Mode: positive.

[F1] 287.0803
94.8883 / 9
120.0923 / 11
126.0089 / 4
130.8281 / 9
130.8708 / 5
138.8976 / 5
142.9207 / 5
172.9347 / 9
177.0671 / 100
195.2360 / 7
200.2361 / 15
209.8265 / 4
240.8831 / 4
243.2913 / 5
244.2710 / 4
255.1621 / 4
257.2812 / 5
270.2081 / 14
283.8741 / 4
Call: Best ion formula, uncertain: C9H21O6P2+. A better scan would help confirm this. Confidence 0.72. Elutes at 1.2 min.
Structure candidates for C9H20O6P2 [M+H]+, most likely first: 0.24 CCC1(COP(C)(=O)OC)COP(C)(=O)OC1; 0.76 other
Peaks: 120.0923 C9H12+•; 177.0671 C7H14O3P+ (loss of C2H7O3P)

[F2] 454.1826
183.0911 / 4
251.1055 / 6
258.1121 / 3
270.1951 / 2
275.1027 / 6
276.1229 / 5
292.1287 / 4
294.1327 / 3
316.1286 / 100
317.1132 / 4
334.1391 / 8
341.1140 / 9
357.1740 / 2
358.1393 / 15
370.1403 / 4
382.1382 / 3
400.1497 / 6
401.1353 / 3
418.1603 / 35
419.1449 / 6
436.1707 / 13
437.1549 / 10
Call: Likely formula C20H27N3O9 ([M+H]+, ion C20H28N3O9+). Confidence 0.74. Elutes at 1.6 min.
Peaks: 251.1055 C17H15O2+; 275.1027 C14H15N2O4+ (loss of C6H13NO5); 276.1229 C15H18NO4+ (loss of C5H10N2O5); 292.1287 C14H18N3O4+ (loss of C6H10O5); 316.1286 C16H18N3O4+ (loss of C4H10O5); 334.1391 C16H20N3O5+ (loss of C4H8O4); 358.1393 C18H20N3O5+ (loss of C2H8O4); 400.1497 C20H22N3O6+ (loss of 3 H2O); 418.1603 C20H24N3O7+ (loss of 2 H2O); 419.1449 C20H23N2O8+ (loss of H2O + NH3); 436.1707 C20H26N3O8+ (loss of H2O); 437.1549 C20H25N2O9+ (loss of NH3)

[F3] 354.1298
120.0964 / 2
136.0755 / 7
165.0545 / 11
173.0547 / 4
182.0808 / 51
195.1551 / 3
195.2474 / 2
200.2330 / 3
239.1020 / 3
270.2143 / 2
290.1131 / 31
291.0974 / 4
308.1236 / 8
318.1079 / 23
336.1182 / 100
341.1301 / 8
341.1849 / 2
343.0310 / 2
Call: Tentatively Asp-Gly-Tyr, NC(CC(=O)O)C(=O)NCC(=O)NC(Cc1ccc(O)cc1)C(=O)O or a related isomer (C15H19N3O7, [M+H]+). Confidence 0.60. Elutes at 2.0 min.
Structure candidates for C15H19N3O7 [M+H]+, most likely first: 0.60 Asp-Gly-Tyr, NC(CC(=O)O)C(=O)NCC(=O)NC(Cc1ccc(O)cc1)C(=O)O; 0.40 other
Peaks: 136.0755 C8H10NO+; 165.0545 C9H9O3+ (loss of C6H11N3O4); 182.0808 C9H12NO3+ (loss of C6H8N2O4); 290.1131 C14H16N3O4+ (loss of CH2O2 + H2O); 291.0974 C14H15N2O5+ (loss of CH5NO2); 308.1236 C14H18N3O5+ (loss of CH2O2); 318.1079 C15H16N3O5+ (loss of 2 H2O); 336.1182 C15H18N3O6+ (loss of H2O)

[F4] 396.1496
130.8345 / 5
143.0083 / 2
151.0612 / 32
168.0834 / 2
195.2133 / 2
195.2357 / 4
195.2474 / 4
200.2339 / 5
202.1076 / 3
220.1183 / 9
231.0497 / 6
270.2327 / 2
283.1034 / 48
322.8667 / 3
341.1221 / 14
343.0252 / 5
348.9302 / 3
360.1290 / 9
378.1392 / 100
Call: Precursor loses H2O to 378.1392. Elutes at 1.8 min.

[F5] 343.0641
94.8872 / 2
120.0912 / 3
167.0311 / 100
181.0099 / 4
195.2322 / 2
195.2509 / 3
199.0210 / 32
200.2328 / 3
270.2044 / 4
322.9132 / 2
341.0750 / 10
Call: Best ion formula, uncertain: C12H16NaO10+. A better scan would help confirm this. Confidence 0.71. Elutes at 1.1 min.
Peaks: 167.0311 C6H8NaO4+ (loss of C6H8O6); 199.0210 C6H8NaO6+ (loss of C6H8O4)

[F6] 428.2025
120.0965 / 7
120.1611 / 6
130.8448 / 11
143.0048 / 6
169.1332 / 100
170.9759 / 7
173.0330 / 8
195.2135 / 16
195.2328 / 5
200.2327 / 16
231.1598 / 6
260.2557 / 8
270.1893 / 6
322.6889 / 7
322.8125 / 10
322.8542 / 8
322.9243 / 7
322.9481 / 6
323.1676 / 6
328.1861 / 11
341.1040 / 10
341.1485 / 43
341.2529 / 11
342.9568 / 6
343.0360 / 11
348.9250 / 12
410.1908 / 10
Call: Formula candidates: C19H30N3O8+ (score 0.19, explains 32%). Precursor loses H2O to 410.1908. Elutes at 1.7 min.

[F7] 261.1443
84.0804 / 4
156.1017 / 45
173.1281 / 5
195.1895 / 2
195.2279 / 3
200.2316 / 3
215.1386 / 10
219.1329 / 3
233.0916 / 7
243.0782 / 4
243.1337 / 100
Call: Tentatively CC(=O)NC(CCCCNC(C)C(=O)O)C(=O)O or a related isomer (C11H20N2O5, [M+H]+). Class: Carboxylic acids and derivatives. Confidence 0.65. Elutes at 2.3 min.
Structure candidates for C11H20N2O5 [M+H]+, most likely first: 0.46 CC(=O)NC(CCCCNC(C)C(=O)O)C(=O)O; 0.54 other
Peaks: 156.1017 C8H14NO2+ (loss of C3H7NO3); 173.1281 C8H17N2O2+ (loss of C3H4O3); 215.1386 C10H19N2O3+ (loss of CH2O2); 243.1337 C11H19N2O4+ (loss of H2O)

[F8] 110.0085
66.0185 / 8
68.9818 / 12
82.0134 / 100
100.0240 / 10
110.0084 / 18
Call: Probably not a sample metabolite as such: magnesium adduct ion, MgC3H4NO2+. Confidence 0.71. Elutes at 0.8 min.

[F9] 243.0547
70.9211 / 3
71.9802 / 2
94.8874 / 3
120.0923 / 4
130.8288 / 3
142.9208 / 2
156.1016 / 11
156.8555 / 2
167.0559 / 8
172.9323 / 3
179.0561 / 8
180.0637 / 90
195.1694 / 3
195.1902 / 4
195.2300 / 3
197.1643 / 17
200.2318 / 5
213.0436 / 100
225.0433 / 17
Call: Formula candidates: C8H11N4O3S+ (score 0.74, explains 50%). Top candidate: [M+H]+ of C8H10N4O3S. If C8H11N4O3S+: fragments: 225.0433 C8H9N4O2S+, 213.0436 C7H9N4O2S+, 179.0561 C7H7N4O2+, 167.0559 C6H7N4O2+. Precursor loses H2O to 225.0433, CH2O to 213.0436. Elutes at 2.3 min.

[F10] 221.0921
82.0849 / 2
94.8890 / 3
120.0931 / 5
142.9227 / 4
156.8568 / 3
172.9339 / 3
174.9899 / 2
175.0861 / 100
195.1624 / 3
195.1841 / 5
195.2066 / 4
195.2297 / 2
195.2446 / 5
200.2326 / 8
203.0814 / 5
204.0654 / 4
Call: Best ion formula, uncertain: C11H13N2O3+. A better scan would help confirm this. Confidence 0.78. Elutes at 2.3 min.
Peaks: 175.0861 C10H11N2O+ (loss of CH2O2); 203.0814 C11H11N2O2+ (loss of H2O); 204.0654 C11H10NO3+ (loss of NH3)

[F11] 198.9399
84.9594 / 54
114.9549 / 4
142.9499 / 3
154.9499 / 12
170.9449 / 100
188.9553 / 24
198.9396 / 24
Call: Likely inorganic or metal-containing ion. Confidence 0.80. Elutes at 0.9 min.

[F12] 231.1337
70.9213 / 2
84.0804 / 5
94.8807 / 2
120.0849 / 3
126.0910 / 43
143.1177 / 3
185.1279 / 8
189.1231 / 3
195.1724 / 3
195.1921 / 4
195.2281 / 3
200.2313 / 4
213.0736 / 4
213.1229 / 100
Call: Tentatively N,N'-Diacetyl-lysine, CC(=O)NCCCCC(NC(C)=O)C(=O)O (C10H18N2O4, [M+H]+). Class: Carboxylic acids and derivatives. Confidence 0.67. Elutes at 2.2 min.
Structure candidates for C10H18N2O4 [M+H]+, most likely first: 0.67 N,N'-Diacetyl-lysine, CC(=O)NCCCCC(NC(C)=O)C(=O)O; 0.33 other
Peaks: 84.0804 C5H10N+ (loss of C5H9NO4); 126.0910 C7H12NO+ (loss of C3H7NO3); 185.1279 C9H17N2O2+ (loss of CH2O2); 213.1229 C10H17N2O3+ (loss of H2O)

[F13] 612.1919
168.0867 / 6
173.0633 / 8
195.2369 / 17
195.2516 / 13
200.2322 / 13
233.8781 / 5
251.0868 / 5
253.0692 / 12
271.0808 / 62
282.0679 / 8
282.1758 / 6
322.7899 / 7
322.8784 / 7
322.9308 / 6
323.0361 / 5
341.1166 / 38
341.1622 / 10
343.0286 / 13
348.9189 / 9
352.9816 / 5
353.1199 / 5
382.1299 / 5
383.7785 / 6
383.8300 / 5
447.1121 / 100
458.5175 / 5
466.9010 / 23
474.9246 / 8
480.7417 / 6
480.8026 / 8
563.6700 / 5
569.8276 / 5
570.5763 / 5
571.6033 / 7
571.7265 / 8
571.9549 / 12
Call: Best ion formula, uncertain: C27H34NO15+. Confidence 0.85. Elutes at 2.1 min.
Peaks: 168.0867 C5H14NO5+; 253.0692 C12H13O6+; 271.0808 C12H15O7+; 343.0286 C13H11O11+; 447.1121 C18H23O13+ (loss of C9H11NO2)

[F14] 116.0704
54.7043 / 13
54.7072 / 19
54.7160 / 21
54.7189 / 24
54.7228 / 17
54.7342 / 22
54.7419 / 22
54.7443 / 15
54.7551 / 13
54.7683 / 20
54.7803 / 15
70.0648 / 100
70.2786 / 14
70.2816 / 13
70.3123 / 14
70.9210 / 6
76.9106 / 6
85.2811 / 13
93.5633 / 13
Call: Likely formula C5H9NO2 ([M+H]+, ion C5H10NO2+). Much of the strong signal is not assigned to this ion. Elutes at 2.4 min.

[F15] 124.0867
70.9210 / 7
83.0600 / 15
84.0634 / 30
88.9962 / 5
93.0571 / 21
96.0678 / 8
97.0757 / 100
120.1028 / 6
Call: Likely formula C6H9N3 ([M+H]+, ion C6H10N3+). Confidence 0.84. Elutes at 0.9 min.
Peaks: 83.0600 C4H7N2+ (loss of C2H3N); 97.0757 C5H9N2+ (loss of HCN)

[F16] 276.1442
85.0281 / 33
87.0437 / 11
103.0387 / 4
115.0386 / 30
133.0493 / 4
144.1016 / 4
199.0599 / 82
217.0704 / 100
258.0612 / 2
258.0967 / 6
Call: Best ion formula, uncertain: C12H22NO6+. Class: Fatty Acyls. Confidence 0.86. Elutes at 1.0 min.
Peaks: 85.0281 C4H5O2+ (loss of C8H17NO4); 87.0437 C4H7O2+ (loss of C8H15NO4); 103.0387 C4H7O3+ (loss of C8H15NO3); 115.0386 C5H7O3+ (loss of C7H15NO3); 133.0493 C5H9O4+ (loss of C7H13NO2); 144.1016 C7H14NO2+ (loss of C5H8O4); 199.0599 C9H11O5+ (loss of C3H11NO); 217.0704 C9H13O6+ (loss of C3H9N)

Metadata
Species: Homo sapiens
Instrument: LTQ Orbitrap
Treatment: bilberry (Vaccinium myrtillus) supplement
Time: 0 min
Method: positive ionization, DDA, LTQ Orbitrap
Material: urine
Title: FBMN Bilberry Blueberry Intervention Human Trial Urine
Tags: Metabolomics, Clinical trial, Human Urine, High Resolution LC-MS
